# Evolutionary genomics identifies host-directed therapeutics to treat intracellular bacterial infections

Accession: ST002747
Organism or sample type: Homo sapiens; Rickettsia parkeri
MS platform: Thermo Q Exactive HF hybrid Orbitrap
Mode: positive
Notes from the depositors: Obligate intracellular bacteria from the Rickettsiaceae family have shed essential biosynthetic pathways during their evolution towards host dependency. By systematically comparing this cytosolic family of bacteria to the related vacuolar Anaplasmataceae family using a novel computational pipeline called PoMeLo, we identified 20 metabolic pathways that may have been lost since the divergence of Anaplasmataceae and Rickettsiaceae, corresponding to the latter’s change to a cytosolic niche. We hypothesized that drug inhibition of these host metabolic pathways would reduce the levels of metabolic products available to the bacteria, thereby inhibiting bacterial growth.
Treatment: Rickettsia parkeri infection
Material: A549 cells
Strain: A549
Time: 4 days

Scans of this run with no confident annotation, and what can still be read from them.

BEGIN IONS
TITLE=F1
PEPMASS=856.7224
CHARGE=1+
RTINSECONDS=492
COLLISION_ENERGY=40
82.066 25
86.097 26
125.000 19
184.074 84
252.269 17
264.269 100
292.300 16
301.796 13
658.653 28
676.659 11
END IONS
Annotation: By mass alone: 86.097 C5H12N+, 82.066 C5H8N+. No confident formula. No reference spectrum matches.

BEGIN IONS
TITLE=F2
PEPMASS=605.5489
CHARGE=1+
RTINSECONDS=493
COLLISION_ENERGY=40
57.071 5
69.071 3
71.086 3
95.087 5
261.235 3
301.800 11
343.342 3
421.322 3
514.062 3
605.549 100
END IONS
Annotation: By mass alone: 71.086 C5H11+, 69.071 C5H9+. No confident formula. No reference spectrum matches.

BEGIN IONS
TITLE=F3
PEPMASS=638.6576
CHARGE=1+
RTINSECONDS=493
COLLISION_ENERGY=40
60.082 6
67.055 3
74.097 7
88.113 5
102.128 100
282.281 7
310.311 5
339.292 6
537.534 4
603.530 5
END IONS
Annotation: By mass alone: 102.128 C6H16N+, 74.097 C4H12N+. Tentative formulas, best first: C40H84N3O2+, score 0.12. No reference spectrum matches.

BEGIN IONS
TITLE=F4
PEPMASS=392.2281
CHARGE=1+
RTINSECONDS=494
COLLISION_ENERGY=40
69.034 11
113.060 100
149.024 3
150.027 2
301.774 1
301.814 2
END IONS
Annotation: [M+NH4]+ of C18H30O8; a weak lead is C=C(C)C(=O)OCCOCCOCCOCCOCCOC(=O)C(=C)C or something close to it. Likely class: Carboxylic acids and derivatives.
Annotated peaks: 69.034 = C4H5O+; 113.060 = C6H9O2+
Ranked candidates for C18H30O8 [M+NH4]+: C=C(C)C(=O)OCCOCCOCCOCCOCCOC(=O)C(=C)C: 32%; not listed: 68%

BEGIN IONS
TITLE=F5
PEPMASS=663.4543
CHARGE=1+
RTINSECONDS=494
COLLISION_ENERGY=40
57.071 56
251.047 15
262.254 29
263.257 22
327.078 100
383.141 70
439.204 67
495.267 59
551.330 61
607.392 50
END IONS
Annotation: No confident formula. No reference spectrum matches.

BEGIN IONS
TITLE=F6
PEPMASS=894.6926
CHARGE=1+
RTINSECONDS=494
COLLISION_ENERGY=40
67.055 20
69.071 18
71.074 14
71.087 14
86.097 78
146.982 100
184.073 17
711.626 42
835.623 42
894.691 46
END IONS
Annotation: C50H98NNaO8P+; most likely C50H98NO8P as [M+Na]+. No structure assigned. Likely class: Glycerophospholipids.
Annotated peaks: 67.055 = C5H7+; 69.071 = C5H9+; 71.087 = C5H11+; 86.097 = C5H12N+; 146.982 = C2H5NaO4P+; 184.073 = C9H12O4+•; 835.623 = C47H89NaO8P+; 894.691 = C50H98NNaO8P+ precursor

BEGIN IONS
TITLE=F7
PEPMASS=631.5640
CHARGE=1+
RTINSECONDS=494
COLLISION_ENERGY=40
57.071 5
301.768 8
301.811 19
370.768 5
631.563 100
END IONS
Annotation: Reads as inorganic or metal-containing ion.

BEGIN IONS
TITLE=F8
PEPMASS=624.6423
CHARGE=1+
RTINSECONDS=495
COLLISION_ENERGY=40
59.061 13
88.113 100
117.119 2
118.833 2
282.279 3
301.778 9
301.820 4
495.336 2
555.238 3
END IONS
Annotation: By mass alone: 88.113 C5H14N+, 59.061 C2H7N2+. Tentative formulas, best first: C44H82N+, score 0.19. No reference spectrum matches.

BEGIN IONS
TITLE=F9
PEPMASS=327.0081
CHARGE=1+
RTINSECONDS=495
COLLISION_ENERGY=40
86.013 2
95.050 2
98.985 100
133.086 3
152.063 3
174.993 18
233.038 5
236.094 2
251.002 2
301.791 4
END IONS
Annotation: Best ion formula, uncertain: C9H19Cl3O4P+.

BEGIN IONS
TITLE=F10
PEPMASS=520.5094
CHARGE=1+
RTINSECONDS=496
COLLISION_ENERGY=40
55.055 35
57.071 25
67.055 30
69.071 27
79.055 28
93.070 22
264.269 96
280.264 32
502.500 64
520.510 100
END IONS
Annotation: Composition C34H66NO2+; not identified further.
Annotated peaks: 55.055 = C4H7+; 57.071 = C4H9+; 67.055 = C5H7+; 69.071 = C5H9+; 79.055 = C6H7+; 93.070 = C7H9+; 520.510 = C34H66NO2+ precursor

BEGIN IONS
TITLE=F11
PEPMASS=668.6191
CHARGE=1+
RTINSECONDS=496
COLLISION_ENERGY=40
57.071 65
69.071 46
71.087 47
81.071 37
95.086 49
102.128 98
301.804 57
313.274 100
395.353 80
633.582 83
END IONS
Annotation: Composition C41H82NO5+; not identified further. Likely class: Glycerolipids.
Annotated peaks: 57.071 = C4H9+; 69.071 = C5H9+; 71.087 = C5H11+; 81.071 = C6H9+; 95.086 = C7H11+

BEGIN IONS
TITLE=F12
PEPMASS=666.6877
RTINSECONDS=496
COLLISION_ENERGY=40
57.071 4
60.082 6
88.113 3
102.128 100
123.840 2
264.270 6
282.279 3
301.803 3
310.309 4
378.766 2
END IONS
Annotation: By mass alone: 102.128 C6H16N+. Tentative formulas, best first: C42H88N3O2+, score 0.20. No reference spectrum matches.

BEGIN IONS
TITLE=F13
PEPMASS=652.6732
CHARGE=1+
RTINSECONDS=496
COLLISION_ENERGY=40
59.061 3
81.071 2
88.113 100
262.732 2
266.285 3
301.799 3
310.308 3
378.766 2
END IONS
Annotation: By mass alone: 88.113 C5H14N+. Tentative formulas, best first: C41H86N3O2+, score 0.11. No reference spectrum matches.

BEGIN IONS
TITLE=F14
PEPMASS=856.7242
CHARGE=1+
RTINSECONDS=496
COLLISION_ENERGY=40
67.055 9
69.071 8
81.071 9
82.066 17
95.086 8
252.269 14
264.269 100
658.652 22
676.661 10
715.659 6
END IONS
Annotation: Best ion formula, uncertain: C50H98NO9+.

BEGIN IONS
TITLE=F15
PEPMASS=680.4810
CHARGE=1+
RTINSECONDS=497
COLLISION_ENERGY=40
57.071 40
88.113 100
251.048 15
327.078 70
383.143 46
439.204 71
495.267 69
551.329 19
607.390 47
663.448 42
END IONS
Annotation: Best ion formula, uncertain: C42H67NO4P+.
